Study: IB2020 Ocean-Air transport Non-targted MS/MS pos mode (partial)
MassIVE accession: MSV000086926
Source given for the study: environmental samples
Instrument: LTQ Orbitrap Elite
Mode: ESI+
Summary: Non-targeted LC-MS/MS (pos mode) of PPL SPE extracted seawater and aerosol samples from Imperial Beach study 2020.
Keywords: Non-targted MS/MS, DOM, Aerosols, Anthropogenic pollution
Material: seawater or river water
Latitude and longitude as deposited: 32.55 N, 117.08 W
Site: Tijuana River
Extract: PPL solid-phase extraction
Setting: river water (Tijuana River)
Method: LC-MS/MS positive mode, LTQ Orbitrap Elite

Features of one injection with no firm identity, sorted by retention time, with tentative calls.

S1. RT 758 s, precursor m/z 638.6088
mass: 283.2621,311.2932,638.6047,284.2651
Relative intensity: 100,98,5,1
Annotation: Ion formula probably C40H80NO4+.
Peak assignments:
  m/z 638.6047 C40H80NO4+ precursor
  m/z 311.2932 C20H39O2+
  m/z 283.2621 C18H35O2+

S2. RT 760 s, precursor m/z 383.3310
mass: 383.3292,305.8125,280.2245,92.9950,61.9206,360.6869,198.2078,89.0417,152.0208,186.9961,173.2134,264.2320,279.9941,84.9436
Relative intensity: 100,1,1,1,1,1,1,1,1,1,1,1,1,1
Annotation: Ion formula probably C27H43O+. A better scan would help confirm this.

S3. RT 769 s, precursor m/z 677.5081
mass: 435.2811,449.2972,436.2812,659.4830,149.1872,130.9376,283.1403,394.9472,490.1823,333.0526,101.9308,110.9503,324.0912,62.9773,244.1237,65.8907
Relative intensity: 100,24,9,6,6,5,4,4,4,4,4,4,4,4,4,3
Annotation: [M+Na]+ of C37H70N2O7; a weak lead is CC(C)CCCCCCCCCCCC(=O)OC(CCCCCCCCCCCC(C)C)CC(=O)NCC(=O)NC(CO)C(=O)O or something close to it.
Peak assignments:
  m/z 449.2972 C23H42N2NaO5+
  m/z 435.2811 C22H40N2NaO5+
Ranked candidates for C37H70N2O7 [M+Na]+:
  CC(C)CCCCCCCCCCCC(=O)OC(CCCCCCCCCCCC(C)C)CC(=O)NCC(=O)NC(CO)C(=O)O (0.35)
  NAGlySer 15:0/17:0, CCCCCCCCCCCCCCC(=O)OC(CCCCCCCC)CCCCCCCC(=O)NCC(=O)NC(CO)C(=O)O (0.06)
  not listed (0.59)

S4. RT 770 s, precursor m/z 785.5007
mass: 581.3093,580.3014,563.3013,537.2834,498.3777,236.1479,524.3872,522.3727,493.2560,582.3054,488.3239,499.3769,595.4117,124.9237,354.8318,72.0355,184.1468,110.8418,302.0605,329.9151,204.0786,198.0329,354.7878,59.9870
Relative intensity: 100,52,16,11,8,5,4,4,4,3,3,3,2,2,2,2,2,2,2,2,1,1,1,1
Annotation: Likely formula C50H64N4O4 ([M+H]+, ion C50H65N4O4+). Likely class: Tetrapyrroles and derivatives.
Peak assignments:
  m/z 581.3093 C35H41N4O4+
  m/z 580.3014 C35H40N4O4+•
  m/z 563.3013 C37H41NO4+•
  m/z 537.2834 C33H37N4O3+
Ranked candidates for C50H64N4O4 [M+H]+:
  CCCC1=C(C)c2cc3nc(cc4[nH]c(c5c6[nH]c(cc1n2)c(CC)c6C(O)=C5)C(CCC(=O)OCC=C(C)CCC=C(C)CCC=C(C)C)C4C)C(C)=C3C(C)O (0.26)
  CCC1=C(C)c2cc3[nH]c(c(C)c4nc(c5c6[nH]c(cc1n2)c(CC)c6C(=O)C5)C(CCC(=O)OCC=C(C)CCC=C(C)CCC=C(C)C)C4C)c(C)c3C(C)O (0.24)
  CC(C)=CCCC(C)=CCCC(C)=CCOC(=O)CCC1c2nc(cc3[nH]c(cc4nc(cc5[nH]c6c2CC(=O)c6c5C)C(CC(C)C)=C4C)c(C(C)O)c3C)C1C (0.07)
  not listed (0.43)

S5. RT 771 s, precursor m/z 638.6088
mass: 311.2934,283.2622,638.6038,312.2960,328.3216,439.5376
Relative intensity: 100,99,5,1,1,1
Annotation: Ion formula probably C40H80NO4+. A better scan would help confirm this.
Peak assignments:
  m/z 638.6038 C40H80NO4+ precursor
  m/z 311.2934 C20H39O2+
  m/z 283.2622 C18H35O2+

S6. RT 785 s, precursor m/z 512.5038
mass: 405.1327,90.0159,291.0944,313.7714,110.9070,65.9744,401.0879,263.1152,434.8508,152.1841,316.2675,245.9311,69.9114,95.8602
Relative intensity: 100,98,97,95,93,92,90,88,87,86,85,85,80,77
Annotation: The ion is C32H66NO3+. A better scan would help confirm this.

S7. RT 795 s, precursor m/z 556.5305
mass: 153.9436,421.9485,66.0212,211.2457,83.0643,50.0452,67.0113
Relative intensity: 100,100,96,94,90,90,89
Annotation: The ion is C34H70NO4+. A better scan would help confirm this.

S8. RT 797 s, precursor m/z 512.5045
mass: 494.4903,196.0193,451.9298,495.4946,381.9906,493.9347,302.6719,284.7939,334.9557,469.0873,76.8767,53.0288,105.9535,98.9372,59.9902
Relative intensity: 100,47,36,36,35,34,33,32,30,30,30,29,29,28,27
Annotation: Ion formula probably C32H66NO3+.

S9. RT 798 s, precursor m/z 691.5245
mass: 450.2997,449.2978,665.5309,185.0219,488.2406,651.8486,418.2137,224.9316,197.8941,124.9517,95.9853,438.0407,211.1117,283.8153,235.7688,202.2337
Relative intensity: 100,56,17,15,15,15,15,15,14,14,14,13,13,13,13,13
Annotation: The ion is C38H72N2NaO7+. A better scan would help confirm this. Much of the strong signal is not assigned to this ion.

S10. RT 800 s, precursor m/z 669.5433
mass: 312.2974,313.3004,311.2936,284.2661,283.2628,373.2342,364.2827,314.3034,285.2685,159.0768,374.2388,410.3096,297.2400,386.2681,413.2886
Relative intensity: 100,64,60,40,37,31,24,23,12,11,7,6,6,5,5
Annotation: Ion formula probably C38H73N2O7+.

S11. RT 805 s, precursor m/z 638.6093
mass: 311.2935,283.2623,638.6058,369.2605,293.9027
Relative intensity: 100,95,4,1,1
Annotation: Ion formula probably C40H80NO4+. A better scan would help confirm this.
Peak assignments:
  m/z 638.6058 C40H80NO4+ precursor
  m/z 311.2935 C20H39O2+
  m/z 283.2623 C18H35O2+

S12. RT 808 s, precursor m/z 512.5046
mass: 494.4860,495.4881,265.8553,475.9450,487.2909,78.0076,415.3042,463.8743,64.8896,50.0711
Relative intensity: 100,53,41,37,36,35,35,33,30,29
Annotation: The ion is C32H66NO3+. A better scan would help confirm this.

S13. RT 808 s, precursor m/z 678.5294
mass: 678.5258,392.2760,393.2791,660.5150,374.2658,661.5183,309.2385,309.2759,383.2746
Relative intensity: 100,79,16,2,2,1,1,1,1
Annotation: Likely formula C38H73NO7 ([M+Na]+, ion C38H73NNaO7+).
Peak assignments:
  m/z 678.5258 C38H73NNaO7+ precursor
  m/z 392.2760 C21H39NNaO4+

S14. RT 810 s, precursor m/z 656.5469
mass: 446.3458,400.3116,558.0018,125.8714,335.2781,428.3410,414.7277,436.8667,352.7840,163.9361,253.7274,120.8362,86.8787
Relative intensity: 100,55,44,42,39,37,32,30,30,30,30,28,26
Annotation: Ion formula probably C38H74NO7+. A better scan would help confirm this.

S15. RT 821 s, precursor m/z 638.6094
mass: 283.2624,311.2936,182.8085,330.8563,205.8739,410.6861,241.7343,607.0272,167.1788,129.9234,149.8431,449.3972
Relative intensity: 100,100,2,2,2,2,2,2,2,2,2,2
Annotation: Ion formula probably C40H80NO4+. A better scan would help confirm this.
Peak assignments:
  m/z 311.2936 C20H39O2+
  m/z 283.2624 C18H35O2+

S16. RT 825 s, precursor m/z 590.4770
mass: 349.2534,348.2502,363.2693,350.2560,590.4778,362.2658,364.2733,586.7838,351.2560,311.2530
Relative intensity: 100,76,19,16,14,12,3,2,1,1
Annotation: The ion is C34H65NNaO5+. This ion alone may not settle the call. Much of the strong signal is not assigned to this ion.
